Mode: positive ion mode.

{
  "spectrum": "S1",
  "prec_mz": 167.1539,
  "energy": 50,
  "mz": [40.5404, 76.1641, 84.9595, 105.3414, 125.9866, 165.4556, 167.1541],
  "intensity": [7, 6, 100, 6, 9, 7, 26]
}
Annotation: Likely inorganic or metal-containing ion. This scan alone may not settle the call. Estimated probability 0.78. The spectrum may be mixed. Observed at 12.7 min.

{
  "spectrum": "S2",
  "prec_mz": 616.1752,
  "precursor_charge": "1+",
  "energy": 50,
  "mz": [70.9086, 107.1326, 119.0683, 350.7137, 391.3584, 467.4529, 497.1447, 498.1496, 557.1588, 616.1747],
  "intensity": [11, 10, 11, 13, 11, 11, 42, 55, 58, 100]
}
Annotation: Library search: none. Formula candidates: C35H29F3NO4S+ (52% of fragment height). Observed at 12.7 min.

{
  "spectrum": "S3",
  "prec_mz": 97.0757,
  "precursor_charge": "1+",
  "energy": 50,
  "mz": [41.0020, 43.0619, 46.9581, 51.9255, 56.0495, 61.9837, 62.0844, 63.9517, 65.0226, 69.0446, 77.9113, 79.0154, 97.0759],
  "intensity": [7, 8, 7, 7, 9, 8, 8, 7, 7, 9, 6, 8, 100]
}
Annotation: Composition C5H9N2+; not identified further. This scan alone may not settle the call. Observed at 12.7 min.

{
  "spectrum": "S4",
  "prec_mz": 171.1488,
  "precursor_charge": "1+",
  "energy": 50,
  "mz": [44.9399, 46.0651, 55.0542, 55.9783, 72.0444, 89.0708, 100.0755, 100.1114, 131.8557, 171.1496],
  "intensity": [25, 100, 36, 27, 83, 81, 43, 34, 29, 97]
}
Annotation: Likely 3-Cyclohexyl-1,1-dimethylurea, CN(C)C(=O)NC1CCCCC1 (C9H18N2O, [M+H]+). Estimated probability 0.87. Observed at 12.7 min.
Peaks: 171.1496 C9H19N2O+ (precursor); 100.1114 C6H14N+ (*NC1CCCCC1); 100.0755 C5H10NO+; 89.0708 C3H9N2O+; 72.0444 C3H6NO+; 55.0542 C4H7+; 46.0651 C2H8N+
Ranked candidates for C9H18N2O [M+H]+: 3-Cyclohexyl-1,1-dimethylurea, CN(C)C(=O)NC1CCCCC1: 0.87; something else: 0.13

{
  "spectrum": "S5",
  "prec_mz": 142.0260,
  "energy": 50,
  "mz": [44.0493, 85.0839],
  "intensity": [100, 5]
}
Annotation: Tentatively Ethanolamine phosphate, NCCOP(=O)(O)O (C2H8NO4P, [M+H]+). This scan alone may not settle the call. Estimated probability 0.56. Observed at 12.7 min.
Peaks: 44.0493 C2H6N+
Ranked candidates for C2H8NO4P [M+H]+: Ethanolamine phosphate, NCCOP(=O)(O)O: 0.56; something else: 0.44

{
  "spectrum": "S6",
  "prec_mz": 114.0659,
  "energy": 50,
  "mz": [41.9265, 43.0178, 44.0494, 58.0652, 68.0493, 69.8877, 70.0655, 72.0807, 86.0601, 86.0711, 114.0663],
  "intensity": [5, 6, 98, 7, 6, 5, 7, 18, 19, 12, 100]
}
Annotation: Likely Creatinine, CN1CC(=O)NC1=N (C4H7N3O, [M+H]+). Estimated probability 0.87. The spectrum may be mixed. Observed at 12.8 min.
Peaks: 114.0663 C4H8N3O+ (precursor); 86.0711 C3H8N3+; 58.0652 C3H8N+; 44.0494 C2H6N+; 43.0178 C2H3O+
Ranked candidates for C4H7N3O [M+H]+: Creatinine, CN1CC(=O)NC1=N: 0.87; something else: 0.13

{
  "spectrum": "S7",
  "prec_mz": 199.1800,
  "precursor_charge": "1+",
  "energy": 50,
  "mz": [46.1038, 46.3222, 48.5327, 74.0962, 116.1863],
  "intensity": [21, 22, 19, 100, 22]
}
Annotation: C11H23N2O+; most likely C11H22N2O as [M+H]+. No structure assigned. This scan alone may not settle the call. Estimated probability 0.74. Observed at 12.8 min.
Peaks: 74.0962 C4H12N+

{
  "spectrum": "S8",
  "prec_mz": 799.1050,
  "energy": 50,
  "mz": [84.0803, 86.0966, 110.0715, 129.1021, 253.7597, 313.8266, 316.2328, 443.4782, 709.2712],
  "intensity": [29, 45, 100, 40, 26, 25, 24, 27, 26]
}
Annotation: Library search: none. No confident formula. By mass alone: 129.1021 C6H13N2O+, 110.0715 C5H8N3+, 86.0966 C5H12N+, 84.0803 C5H10N+. The spectrum may be mixed. Observed at 12.8 min.

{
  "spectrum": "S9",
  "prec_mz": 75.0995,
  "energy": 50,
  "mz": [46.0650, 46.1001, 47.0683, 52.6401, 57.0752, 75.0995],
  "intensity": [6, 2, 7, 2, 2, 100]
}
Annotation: Composition C4H12N+; not identified further. What was isolated is the M+1 isotope of that ion. Observed at 12.8 min.

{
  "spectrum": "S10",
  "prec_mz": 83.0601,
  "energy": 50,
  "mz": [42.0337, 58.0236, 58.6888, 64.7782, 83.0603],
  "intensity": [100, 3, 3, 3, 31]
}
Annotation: Composition C4H7N2+; not identified further. This scan alone may not settle the call. Estimated probability 0.98. Observed at 12.8 min.
Peaks: 83.0603 C4H7N2+ (precursor); 42.0337 C2H4N+

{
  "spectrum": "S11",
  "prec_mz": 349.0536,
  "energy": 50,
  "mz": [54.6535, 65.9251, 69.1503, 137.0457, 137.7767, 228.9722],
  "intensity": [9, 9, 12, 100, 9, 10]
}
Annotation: [M+H]+ of C10H13N4O8P; probably Inosine-5'-monophosphate, O=c1nc[nH]c2c1ncn2C1OC(COP(=O)(O)O)C(O)C1O or a near isomer. Estimated probability 0.74. Observed at 12.8 min.
Peaks: 137.0457 C5H5N4O+
Ranked candidates for C10H13N4O8P [M+H]+: Inosine-5'-monophosphate, O=c1nc[nH]c2c1ncn2C1OC(COP(=O)(O)O)C(O)C1O: 0.11; something else: 0.89

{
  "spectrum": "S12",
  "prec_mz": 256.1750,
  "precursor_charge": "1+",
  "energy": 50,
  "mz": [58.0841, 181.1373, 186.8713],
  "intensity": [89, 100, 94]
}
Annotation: Composition C10H26NO6+; not identified further. This ion alone may not settle the call. Much of the strong signal is not assigned to this ion. Observed at 12.8 min.

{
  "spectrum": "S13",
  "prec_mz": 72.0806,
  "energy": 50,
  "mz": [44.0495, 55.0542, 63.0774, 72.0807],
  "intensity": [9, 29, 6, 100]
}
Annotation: C4H10N+; most likely C4H9N as [M+H]+. No structure assigned. Estimated probability 0.84. Observed at 12.8 min.
Peaks: 72.0807 C4H10N+ (precursor); 55.0542 C4H7+; 44.0495 C2H6N+
Ranked candidates for C4H9N [M+H]+: Pyrrolidine, C1CCNC1: 0.18; something else: 0.82

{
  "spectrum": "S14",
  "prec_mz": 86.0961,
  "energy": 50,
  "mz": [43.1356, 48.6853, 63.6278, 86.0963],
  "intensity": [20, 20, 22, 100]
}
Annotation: Composition C5H12N+; not identified further. This scan alone may not settle the call. Observed at 12.8 min.

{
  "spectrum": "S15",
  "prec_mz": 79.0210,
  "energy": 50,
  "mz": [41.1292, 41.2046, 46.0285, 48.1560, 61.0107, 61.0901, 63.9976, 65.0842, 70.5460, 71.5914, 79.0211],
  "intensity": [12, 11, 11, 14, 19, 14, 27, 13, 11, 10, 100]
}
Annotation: Tentatively Dimethyl sulfoxide, C[S+](C)[O-] or a related isomer (C2H6OS, [M+H]+). Observed at 12.8 min.

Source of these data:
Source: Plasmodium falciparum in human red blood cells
Mass spectrometer: Thermo Orbitrap Exploris 240
Sample metadata: strain: PfD7-GFP; treatment: vehicle (DMSO); health: infected; time: 12 h; material: red blood cells; chromatography: HILIC; Atlantis Premier BEH Z-HILIC (100 x 2.1mm, 1.7um)
Title: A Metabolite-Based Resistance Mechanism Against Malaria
